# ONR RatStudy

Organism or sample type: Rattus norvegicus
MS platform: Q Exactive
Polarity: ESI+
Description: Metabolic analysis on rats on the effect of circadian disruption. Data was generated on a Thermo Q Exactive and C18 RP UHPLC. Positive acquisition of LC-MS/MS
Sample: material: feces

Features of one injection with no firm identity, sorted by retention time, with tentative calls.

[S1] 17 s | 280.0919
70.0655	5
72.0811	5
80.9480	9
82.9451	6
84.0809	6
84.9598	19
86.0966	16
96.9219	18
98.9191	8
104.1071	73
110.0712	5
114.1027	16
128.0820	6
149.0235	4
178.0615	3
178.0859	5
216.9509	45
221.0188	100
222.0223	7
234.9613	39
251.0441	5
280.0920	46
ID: [M+Na]+ of C8H20NO6P, probably Glycero-3-phosphocholine, C[N+](C)(C)CCOP(=O)([O-])OCC(O)CO. Likely class: Glycerophospholipids. Another ion of the same compound would help confirm this.
Peaks: 280.0920 = precursor | 221.0188 = C5H11NaO6P+ (piece *CCOP(=O)([O-])OCC(O)CO) | 104.1071 = C5H14NO+ choline | 86.0966 = C5H12N+ | 84.0809 = C5H10N+ | 72.0811 = C4H10N+ | 70.0655 = C4H8N+

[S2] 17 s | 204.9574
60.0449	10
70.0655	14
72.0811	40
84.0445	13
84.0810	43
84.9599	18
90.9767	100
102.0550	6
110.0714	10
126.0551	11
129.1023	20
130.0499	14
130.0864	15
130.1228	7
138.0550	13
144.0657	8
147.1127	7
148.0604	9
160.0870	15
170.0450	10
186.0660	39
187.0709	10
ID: Formula: undetermined. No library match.

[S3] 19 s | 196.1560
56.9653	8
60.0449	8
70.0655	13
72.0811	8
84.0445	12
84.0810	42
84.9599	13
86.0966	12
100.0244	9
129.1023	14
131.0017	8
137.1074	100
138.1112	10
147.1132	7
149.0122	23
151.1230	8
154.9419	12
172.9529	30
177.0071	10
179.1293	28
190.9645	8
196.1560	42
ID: C9H18N5+; most likely C9H17N5 as [M+H]+. No structure assigned. A better scan would help confirm this.
Peaks: 196.1560 = precursor | 179.1293 = C9H15N4+ (NH3 lost) | 137.1074 = C8H13N2+ (CH5N3 lost) | 86.0966 = C5H12N+ | 84.0810 = C5H10N+ | 72.0811 = C4H10N+ | 70.0655 = C4H8N+
